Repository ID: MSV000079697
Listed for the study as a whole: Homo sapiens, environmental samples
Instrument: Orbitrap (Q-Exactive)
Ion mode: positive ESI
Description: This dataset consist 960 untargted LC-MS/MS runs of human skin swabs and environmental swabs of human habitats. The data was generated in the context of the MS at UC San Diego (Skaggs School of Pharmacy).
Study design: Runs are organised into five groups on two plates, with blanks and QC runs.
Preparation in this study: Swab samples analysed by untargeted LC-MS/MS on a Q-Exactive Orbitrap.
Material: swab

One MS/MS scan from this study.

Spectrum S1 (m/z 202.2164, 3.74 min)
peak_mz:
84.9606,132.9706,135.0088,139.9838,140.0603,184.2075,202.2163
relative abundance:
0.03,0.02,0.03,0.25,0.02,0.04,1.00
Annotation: Tentative composition C12H28NO+. A better scan would help confirm this.
